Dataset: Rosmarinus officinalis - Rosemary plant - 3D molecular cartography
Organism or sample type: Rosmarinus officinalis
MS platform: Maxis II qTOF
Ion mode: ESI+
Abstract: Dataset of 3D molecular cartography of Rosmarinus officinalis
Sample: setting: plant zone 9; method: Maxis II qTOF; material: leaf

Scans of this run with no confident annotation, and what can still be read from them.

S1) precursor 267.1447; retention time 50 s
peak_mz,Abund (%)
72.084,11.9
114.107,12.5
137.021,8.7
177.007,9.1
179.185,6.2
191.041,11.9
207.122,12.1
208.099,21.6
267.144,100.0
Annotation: Ion formula C12H19N4O3+; adduct and structure open. This scan alone may not settle the call.

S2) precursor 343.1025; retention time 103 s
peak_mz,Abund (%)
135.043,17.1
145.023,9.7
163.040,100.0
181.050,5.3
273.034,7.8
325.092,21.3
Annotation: Ion formula C15H19O9+; adduct and structure open. This scan alone may not settle the call.

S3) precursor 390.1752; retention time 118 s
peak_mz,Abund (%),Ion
127.042,18.9,
130.051,14.3,
131.044,11.7,
151.026,12.0,C7H5NO3+•
151.079,15.9,
161.058,26.0,
189.027,15.9,C6H7NO6+•
193.085,100.0,C11H13O3+
211.097,16.6,C11H15O4+
372.235,13.6,
Annotation: [M+NH4]+ of C17H24O9; a weak lead is Syringin, COc1cc(C=CCO)cc(OC)c1OC1OC(CO)C(O)C(O)C1O or something close to it. (p = 0.55).
Ranked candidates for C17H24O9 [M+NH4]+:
Syringin, COc1cc(C=CCO)cc(OC)c1OC1OC(CO)C(O)C(O)C1O (33%)
COc1cc(C=CCO)c(OC)c(OC2OC(CO)C(O)C(O)C2O)c1 (4%)
COc1cc(C=CCO)cc(CO)c1OC1OC(CO)C(O)C(O)C1O (3%)
C=CC(O)c1cc(OC)c(OC2OC(CO)C(O)C(O)C2O)c(OC)c1 (3%)
not listed (57%)

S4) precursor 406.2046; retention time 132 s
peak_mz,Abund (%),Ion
119.082,12.3,
191.104,3.7,
197.114,13.2,
209.122,28.9,
227.128,100.0,C12H19O4+
Annotation: Likely formula C18H28O9 ([M+NH4]+, ion C18H32NO9+). This scan alone may not settle the call. (p = 0.75).
Ranked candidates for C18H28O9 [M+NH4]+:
12:4+3O fatty acyl hexoside, O=C(O)CC1CCC(=O)C1CC=CCCOC1OC(CO)C(O)C(O)C1O (14%)
not listed (86%)

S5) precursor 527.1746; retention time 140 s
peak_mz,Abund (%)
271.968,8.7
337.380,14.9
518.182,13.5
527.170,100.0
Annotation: Tentative composition C22H32NaO13+. Another ion of the same compound would help confirm this.

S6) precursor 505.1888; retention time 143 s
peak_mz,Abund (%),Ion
177.054,100.0,C10H9O3+
270.148,4.7,
339.115,28.8,
343.152,17.8,C20H23O5+
Annotation: Tentative composition C22H33O13+. This scan alone may not settle the call. (p = 0.67).
Ranked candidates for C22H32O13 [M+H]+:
COc1cc(C=CC(=O)OCC2OC(OCC(O)C(O)C(O)C(C)O)C(O)C(O)C2O)ccc1O (in silico) (12%)
not listed (88%)

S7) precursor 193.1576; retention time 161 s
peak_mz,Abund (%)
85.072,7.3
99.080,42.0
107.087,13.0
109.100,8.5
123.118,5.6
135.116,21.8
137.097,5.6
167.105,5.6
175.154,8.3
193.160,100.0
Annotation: By mass alone: 135.116 C10H15+, 109.100 C8H13+. No confident formula. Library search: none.

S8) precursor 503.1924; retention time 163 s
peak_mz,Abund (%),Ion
132.057,26.2,C9H8O+•
137.056,96.1,
175.073,54.3,
184.051,22.3,C12H8O2+•
187.076,49.0,C12H11O2+
199.074,25.7,C13H11O2+
202.081,28.1,
203.091,30.6,C9H15O5+
264.112,20.4,
311.126,100.0,C19H19O4+
Annotation: Ion formula C26H31O10+; adduct and structure open. This scan alone may not settle the call. (p = 0.96)

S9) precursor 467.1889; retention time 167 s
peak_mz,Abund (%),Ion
112.134,4.4,
177.063,9.9,C7H10N2NaO2+
305.055,21.4,
308.042,20.4,
367.151,19.4,
403.112,15.0,
467.186,100.0,precursor
Annotation: [M+Na]+ of C22H28N4O6; a weak lead is Banoxantrone, C[N+](C)([O-])CCNc1ccc(NCC[N+](C)(C)[O-])c2c1C(=O)c1c(O)ccc(O)c1C2=O or something close to it. (p = 0.66).
Ranked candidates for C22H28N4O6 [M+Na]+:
Banoxantrone, C[N+](C)([O-])CCNc1ccc(NCC[N+](C)(C)[O-])c2c1C(=O)c1c(O)ccc(O)c1C2=O (49%)
mitoxantrone, O=C1c2c(O)ccc(O)c2C(=O)c2c(NCCNCCO)ccc(NCCNCCO)c21 (5%)
not listed (46%)

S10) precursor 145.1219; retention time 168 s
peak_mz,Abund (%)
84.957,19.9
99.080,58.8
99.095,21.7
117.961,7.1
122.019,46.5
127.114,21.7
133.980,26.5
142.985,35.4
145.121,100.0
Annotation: Likely formula C8H16O2 ([M+H]+, ion C8H17O2+).

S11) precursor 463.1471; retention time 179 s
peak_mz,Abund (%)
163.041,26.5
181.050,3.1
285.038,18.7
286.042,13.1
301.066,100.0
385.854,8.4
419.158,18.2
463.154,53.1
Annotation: Mass differences fit CO2 to 419.158. Ranked ion formulas (unconfirmed): C18H28N2O10P+ (score 0.30, explains 91%). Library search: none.

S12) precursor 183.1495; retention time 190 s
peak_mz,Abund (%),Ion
72.082,49.5,
141.959,2.5,
156.139,100.0,C9H18NO+
159.968,2.6,
183.149,81.9,precursor
Annotation: Likely formula C10H18N2O ([M+H]+, ion C10H19N2O+). This scan alone may not settle the call. (p = 0.91).
Ranked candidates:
N-(1-cyano-2-methylpropyl)-3-methylbutanamide, CC(C)CC(=O)NC(C#N)C(C)C as [M+H]+ (7%)
Valrocemide, CCCC(CCC)C(=O)NCC(N)=O as [M+H-H2O]+ (4%)
N-(1-cyano-2-methylpropyl)-2,2-dimethylpropanamide, CC(C)C(C#N)NC(=O)C(C)(C)C as [M+H]+ (3%)
not listed (86%)

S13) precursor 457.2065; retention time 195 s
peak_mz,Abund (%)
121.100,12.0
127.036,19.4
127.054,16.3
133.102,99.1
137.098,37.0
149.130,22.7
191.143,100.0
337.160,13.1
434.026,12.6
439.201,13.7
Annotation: Ion formula C22H33O10+; adduct and structure open. This scan alone may not settle the call.

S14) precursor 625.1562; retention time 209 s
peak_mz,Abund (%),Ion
145.029,4.8,C9H5O2+
147.043,3.2,
177.054,15.3,C10H9O3+
287.054,100.0,C15H11O6+
288.061,13.4,C15H12O6+•
301.086,2.8,
302.040,4.0,
317.062,11.5,
361.018,3.5,
625.147,6.5,precursor
Annotation: [M+H]+ of C31H28O14; a weak lead is COc1cc(C=CC(=O)OCC2OC(Oc3cc(O)c4c(=O)cc(-c5ccc(O)c(O)c5)oc4c3)C(O)C(O)C2O)ccc1O or something close to it. Class: Flavonoids. (p = 0.52).
Ranked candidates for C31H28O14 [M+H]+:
COc1cc(C=CC(=O)OCC2OC(Oc3cc(O)c4c(=O)cc(-c5ccc(O)c(O)c5)oc4c3)C(O)C(O)C2O)ccc1O (11%)
not listed (89%)

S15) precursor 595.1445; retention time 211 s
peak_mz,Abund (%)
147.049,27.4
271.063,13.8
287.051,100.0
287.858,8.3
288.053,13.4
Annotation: Ion formula C30H27O13+; adduct and structure open.

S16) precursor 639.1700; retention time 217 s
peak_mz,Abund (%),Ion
137.948,16.7,
177.062,29.3,
273.077,16.7,C15H13O5+
286.038,39.7,
286.079,12.3,
287.045,13.9,
301.071,100.0,C16H13O6+
636.031,5.0,
639.167,56.2,precursor
Annotation: Likely formula C32H30O14 ([M+H]+, ion C32H31O14+). Class: Flavonoids. This scan alone may not settle the call. (p = 0.81).
Ranked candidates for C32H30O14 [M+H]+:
COc1cc(C=CC(=O)OCC2OC(Oc3cc4oc(-c5ccc(O)cc5)cc(=O)c4c(O)c3OC)C(O)C(O)C2O)ccc1O (8%)
COc1cc(C=CC(=O)OCC2OC(Oc3cc(O)c4c(=O)cc(-c5ccc(O)c(OC)c5)oc4c3)C(O)C(O)C2O)ccc1O (in silico) (3%)
not listed (89%)

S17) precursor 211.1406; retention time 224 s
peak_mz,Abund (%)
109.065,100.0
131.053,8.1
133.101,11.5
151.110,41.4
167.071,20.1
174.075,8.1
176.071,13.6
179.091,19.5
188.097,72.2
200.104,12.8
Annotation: No confident formula. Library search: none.

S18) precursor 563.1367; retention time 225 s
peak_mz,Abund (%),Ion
168.005,18.1,C7H4O5+•
300.072,9.8,
315.086,100.0,C17H15O6+
315.299,3.3,
Annotation: Likely formula C26H26O14 ([M+H]+, ion C26H27O14+). This scan alone may not settle the call. (p = 0.78)

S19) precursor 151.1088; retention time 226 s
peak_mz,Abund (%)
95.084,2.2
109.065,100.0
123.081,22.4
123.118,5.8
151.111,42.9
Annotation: No confident formula. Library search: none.

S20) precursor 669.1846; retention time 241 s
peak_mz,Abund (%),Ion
122.154,9.5,
242.048,9.8,
270.049,20.6,
298.045,33.1,C16H10O6+•
316.052,22.3,
331.081,100.0,C17H15O7+
332.084,7.5,
334.828,5.0,
561.080,10.0,
669.189,15.5,
Annotation: Likely formula C33H32O15 ([M+H]+, ion C33H33O15+). (p = 0.82).
Ranked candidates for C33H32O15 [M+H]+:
COc1cc(C=CC(=O)OCC2OC(Oc3cc(O)c4c(=O)cc(-c5cc(OC)c(O)c(OC)c5)oc4c3)C(O)C(O)C2O)ccc1O (in silico) (15%)
not listed (85%)

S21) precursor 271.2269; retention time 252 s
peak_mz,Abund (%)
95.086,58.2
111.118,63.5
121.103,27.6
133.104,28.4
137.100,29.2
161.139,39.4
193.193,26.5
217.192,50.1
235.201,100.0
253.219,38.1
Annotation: Ion formula C16H31O3+; adduct and structure open. Some main peaks are unassigned, so the spectrum may be mixed.

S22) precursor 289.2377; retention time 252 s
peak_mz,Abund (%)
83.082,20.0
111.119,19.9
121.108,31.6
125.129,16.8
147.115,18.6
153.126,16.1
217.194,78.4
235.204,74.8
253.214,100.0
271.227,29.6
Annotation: Likely formula C16H32O4 ([M+H]+, ion C16H33O4+).

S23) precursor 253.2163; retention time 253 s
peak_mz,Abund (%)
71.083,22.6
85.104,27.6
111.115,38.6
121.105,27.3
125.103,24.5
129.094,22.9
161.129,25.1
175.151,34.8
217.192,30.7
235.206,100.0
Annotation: Mass differences fit H2O to 235.206. No confident formula. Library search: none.

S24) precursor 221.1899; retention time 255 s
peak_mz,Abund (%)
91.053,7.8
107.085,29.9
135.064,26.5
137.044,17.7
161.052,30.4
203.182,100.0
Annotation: Tentative composition C15H25O+.

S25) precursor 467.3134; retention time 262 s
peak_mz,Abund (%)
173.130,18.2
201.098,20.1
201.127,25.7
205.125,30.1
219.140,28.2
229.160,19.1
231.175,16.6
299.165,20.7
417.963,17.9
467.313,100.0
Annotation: Tentative composition C30H43O4+. This scan alone may not settle the call.

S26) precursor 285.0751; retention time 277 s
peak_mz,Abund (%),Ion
162.830,0.7,
183.175,0.7,
242.058,30.3,C14H10O4+•
270.051,15.4,C15H10O5+•
285.076,100.0,precursor
Annotation: [M+H]+ of C16H12O5; a weak lead is Acacetin, COc1ccc(-c2cc(=O)c3c(O)cc(O)cc3o2)cc1 or something close to it. (p = 0.53).
Ranked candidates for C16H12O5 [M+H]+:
Acacetin, COc1ccc(-c2cc(=O)c3c(O)cc(O)cc3o2)cc1 (30%)
Genkwanin, COc1cc(O)c2c(=O)cc(-c3ccc(O)cc3)oc2c1 (10%)
Physcion, COc1cc(O)c2c(c1)C(=O)c1cc(C)cc(O)c1C2=O (8%)
not listed (52%)

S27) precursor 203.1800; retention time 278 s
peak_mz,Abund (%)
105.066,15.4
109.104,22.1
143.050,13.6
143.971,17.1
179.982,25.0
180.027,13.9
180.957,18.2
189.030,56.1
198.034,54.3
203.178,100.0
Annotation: Tentative composition C15H23+. This scan alone may not settle the call. Some main peaks are unassigned, so the spectrum may be mixed.

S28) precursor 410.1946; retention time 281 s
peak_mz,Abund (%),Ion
324.170,9.7,
326.182,13.6,
370.174,100.0,C20H27NaO5+•
370.256,2.1,
388.195,2.4,
410.194,62.0,precursor
Annotation: Tentative composition C22H29NNaO5+. Another ion of the same compound would help confirm this. (p = 0.70)

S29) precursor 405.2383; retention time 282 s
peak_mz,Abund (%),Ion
95.086,12.8,C7H11+
190.090,13.2,
207.106,13.8,
246.123,7.8,
273.139,14.4,C19H17N2+
287.164,9.1,C18H23O3+
302.192,8.2,
337.110,7.8,
342.206,100.0,C21H28NO3+
359.039,8.9,
Annotation: Tentative composition C22H33N2O5+. (p = 0.74)

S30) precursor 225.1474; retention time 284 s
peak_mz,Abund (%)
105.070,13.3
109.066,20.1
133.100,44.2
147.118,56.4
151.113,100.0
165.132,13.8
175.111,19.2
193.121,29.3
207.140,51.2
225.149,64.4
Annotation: Ion formula C13H21O3+; adduct and structure open. This scan alone may not settle the call.

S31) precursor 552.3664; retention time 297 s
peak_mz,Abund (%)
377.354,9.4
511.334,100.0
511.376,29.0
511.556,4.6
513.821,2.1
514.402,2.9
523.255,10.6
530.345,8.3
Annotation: Tentative composition C27H55NO8P+. Some main peaks are unassigned, so the spectrum may be mixed.

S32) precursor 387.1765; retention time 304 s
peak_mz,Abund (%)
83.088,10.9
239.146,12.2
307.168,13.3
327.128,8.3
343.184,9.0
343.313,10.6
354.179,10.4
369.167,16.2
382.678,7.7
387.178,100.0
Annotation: Tentative composition C20H28NaO6+. This scan alone may not settle the call.

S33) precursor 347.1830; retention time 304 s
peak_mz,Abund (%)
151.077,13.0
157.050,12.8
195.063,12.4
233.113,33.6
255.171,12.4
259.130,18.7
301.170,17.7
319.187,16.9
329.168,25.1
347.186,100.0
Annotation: Tentative composition C20H27O5+. This scan alone may not settle the call. Some main peaks are unassigned, so the spectrum may be mixed.

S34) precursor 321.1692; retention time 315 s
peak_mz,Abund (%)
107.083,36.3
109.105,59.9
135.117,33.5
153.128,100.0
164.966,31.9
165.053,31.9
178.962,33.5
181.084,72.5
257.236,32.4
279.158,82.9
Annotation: Tentative composition C18H25O5+. Some main peaks are unassigned, so the spectrum may be mixed.
